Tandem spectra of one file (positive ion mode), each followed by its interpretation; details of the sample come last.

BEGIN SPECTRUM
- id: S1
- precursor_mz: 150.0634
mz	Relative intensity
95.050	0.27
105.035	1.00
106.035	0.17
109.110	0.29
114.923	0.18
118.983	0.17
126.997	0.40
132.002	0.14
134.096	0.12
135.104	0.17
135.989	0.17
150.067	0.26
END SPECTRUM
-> Not annotated. It comes off at 58 s.

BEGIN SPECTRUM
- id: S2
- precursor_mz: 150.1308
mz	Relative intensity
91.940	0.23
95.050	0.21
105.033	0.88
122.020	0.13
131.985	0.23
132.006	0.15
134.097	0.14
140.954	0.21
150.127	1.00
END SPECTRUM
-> Not annotated. It comes off at 69 s.

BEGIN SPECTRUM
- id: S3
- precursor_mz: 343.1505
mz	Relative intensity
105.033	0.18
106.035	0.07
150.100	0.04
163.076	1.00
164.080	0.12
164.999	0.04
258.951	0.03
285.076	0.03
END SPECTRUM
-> Tentative formulas, best first: C15H23N2O7+ 0.09. It comes off at 84 s.

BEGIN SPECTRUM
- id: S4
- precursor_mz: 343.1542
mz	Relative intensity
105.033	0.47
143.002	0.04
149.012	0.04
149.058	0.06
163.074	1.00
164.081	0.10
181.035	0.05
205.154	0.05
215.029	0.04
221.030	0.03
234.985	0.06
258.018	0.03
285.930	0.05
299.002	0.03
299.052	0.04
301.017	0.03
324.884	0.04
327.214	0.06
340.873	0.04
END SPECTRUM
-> Tentatively Di(propylene glycol) dibenzoate, CC(COCC(C)OC(=O)c1ccccc1)OC(=O)c1ccccc1 or a related isomer (C20H22O5, [M+H]+). This scan alone may not settle the call. It comes off at 96 s.
Candidates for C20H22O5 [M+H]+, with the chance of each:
- Di(propylene glycol) dibenzoate, CC(COCC(C)OC(=O)c1ccccc1)OC(=O)c1ccccc1 0.45
- 2-(2-benzoyloxypropoxy)propyl benzoate, CC(COC(=O)c1ccccc1)OCC(C)OC(=O)c1ccccc1 0.08
- 3-(3-benzoyloxypropoxy)propyl benzoate, O=C(OCCCOCCCOC(=O)c1ccccc1)c1ccccc1 0.07
- none of these 0.40

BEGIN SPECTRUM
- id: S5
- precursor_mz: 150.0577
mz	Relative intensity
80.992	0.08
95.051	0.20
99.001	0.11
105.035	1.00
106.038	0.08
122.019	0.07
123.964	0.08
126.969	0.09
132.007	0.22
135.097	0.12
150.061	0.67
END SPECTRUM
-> Best ion formula, uncertain: C5H12NO2S+. This scan alone may not settle the call. It comes off at 97 s.

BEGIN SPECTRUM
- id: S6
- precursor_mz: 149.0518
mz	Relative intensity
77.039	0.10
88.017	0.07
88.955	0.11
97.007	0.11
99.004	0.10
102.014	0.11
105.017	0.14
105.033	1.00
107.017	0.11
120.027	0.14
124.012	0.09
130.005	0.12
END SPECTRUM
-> Not annotated. It comes off at 101 s.

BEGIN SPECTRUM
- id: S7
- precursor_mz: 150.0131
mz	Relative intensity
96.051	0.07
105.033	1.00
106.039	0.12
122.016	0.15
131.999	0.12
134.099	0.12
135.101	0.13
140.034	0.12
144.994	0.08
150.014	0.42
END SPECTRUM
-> Not annotated. It comes off at 110 s.

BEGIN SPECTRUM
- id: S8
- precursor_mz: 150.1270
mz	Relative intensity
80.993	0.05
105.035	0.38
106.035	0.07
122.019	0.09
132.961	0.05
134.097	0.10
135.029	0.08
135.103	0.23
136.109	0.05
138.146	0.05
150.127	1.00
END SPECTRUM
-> Best ion formula, uncertain: C10H16N+. This scan alone may not settle the call. It comes off at 113 s.

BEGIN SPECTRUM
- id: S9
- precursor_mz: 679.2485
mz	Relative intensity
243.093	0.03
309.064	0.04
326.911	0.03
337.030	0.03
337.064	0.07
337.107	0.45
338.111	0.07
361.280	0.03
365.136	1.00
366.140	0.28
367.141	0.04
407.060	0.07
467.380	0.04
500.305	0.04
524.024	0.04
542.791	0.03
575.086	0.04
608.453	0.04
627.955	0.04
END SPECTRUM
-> Best ion formula, uncertain: C35H35N8O5S+. This scan alone may not settle the call. It comes off at 118 s.
Candidates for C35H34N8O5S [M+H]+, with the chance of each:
- [C-]#[N+]C(=Cc1cc2c(s1)-c1ccc(N(C)CCOC(=O)NCc3ccc(COc4nc(N)nc5nc[nH]c45)cc3)cc1C2(C)C)C(=O)OC 0.17
- COC(=O)C(C#N)=Cc1cc2c(s1)-c1ccc(N(C)CCOC(=O)NCc3ccc(COc4nc(N)nc5nc[nH]c45)cc3)cc1C2(C)C 0.08
- none of these 0.75

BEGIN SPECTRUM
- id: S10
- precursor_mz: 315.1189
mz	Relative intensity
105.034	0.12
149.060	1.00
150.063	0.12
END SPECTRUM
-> Tentative formulas, best first: C13H19N2O7+ 0.39. It comes off at 119 s.

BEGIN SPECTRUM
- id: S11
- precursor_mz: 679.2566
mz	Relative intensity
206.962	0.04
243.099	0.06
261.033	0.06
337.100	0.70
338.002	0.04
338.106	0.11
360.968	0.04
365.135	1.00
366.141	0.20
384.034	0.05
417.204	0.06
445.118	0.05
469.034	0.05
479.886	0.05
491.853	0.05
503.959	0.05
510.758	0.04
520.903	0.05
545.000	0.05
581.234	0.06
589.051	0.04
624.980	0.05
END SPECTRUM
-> Tentative formulas, best first: C31H44NaO15+ 0.09. It comes off at 150 s.

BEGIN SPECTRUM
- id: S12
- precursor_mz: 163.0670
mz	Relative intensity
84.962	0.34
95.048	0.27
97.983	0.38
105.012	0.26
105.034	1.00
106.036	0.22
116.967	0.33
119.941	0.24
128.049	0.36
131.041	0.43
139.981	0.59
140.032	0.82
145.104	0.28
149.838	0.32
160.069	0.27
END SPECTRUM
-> Losses from the precursor: CH4O to 131.041. It comes off at 162 s.

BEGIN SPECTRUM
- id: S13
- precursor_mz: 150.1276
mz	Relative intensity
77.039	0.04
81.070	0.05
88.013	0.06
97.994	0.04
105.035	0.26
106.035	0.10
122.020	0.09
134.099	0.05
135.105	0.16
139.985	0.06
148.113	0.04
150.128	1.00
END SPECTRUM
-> Peaks explained: 81.070 C6H9+, 77.039 C6H5+. Best ion formula, uncertain: C10H16N+. It comes off at 166 s.

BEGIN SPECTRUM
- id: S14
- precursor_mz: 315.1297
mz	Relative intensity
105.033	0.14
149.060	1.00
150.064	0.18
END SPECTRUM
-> Tentative formulas, best first: C12H19N4O6+ 0.27. It comes off at 168 s.

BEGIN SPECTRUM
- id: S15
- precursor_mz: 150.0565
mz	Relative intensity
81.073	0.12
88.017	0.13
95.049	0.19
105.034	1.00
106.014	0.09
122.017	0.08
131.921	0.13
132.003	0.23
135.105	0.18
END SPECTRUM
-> Best ion formula, uncertain: C8H8NO2+. It comes off at 172 s.

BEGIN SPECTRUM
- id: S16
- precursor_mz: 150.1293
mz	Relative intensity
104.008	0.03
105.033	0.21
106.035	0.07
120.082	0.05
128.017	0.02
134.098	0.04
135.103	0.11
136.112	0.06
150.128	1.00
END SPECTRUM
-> Best ion formula, uncertain: C10H16N+. It comes off at 182 s.

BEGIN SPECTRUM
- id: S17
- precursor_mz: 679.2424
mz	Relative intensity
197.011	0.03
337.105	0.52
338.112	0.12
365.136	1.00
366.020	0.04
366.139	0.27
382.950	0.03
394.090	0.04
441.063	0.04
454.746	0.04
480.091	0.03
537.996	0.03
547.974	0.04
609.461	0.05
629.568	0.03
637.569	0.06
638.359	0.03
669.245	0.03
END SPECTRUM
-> Best ion formula, uncertain: C35H35N8O5S+. This scan alone may not settle the call. It comes off at 183 s.
Candidates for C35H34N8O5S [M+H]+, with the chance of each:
- [C-]#[N+]C(=Cc1cc2c(s1)-c1ccc(N(C)CCOC(=O)NCc3ccc(COc4nc(N)nc5nc[nH]c45)cc3)cc1C2(C)C)C(=O)OC 0.13
- COC(=O)C(C#N)=Cc1cc2c(s1)-c1ccc(N(C)CCOC(=O)NCc3ccc(COc4nc(N)nc5nc[nH]c45)cc3)cc1C2(C)C 0.07
- none of these 0.80

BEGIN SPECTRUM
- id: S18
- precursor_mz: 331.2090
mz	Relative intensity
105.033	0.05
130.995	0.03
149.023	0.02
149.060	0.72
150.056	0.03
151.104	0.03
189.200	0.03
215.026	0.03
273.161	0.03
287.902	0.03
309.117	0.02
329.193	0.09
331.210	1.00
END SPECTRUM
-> Unknown. It comes off at 189 s.

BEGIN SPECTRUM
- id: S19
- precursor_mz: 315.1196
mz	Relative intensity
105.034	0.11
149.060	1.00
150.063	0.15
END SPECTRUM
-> Tentative formulas, best first: C13H19N2O7+ 0.08. It comes off at 210 s.

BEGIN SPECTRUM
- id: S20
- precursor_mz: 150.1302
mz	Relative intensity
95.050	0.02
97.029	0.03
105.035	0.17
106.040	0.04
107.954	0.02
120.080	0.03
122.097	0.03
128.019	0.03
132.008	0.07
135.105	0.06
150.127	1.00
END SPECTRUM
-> Best ion formula, uncertain: C10H16N+. It comes off at 214 s.

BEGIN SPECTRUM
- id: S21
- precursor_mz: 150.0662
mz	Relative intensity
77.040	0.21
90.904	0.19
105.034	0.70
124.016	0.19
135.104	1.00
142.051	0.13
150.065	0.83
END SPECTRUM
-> Best ion formula, uncertain: C7H8N3O+. This scan alone may not settle the call. It comes off at 227 s.

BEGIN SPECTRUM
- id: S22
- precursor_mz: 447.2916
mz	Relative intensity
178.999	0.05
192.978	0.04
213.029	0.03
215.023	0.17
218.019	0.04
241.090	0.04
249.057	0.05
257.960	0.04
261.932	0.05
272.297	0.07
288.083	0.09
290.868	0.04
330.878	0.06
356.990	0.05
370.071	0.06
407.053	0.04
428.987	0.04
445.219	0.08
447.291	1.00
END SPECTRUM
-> Best ion formula, uncertain: C21H44NaO8+. This ion alone may not settle the call. It comes off at 233 s.

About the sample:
Mass spectrometer: maXis
Study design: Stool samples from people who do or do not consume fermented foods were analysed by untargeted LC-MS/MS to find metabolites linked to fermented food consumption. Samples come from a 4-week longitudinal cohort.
Run type: blank
Dataset: Danone fermentation study
Repository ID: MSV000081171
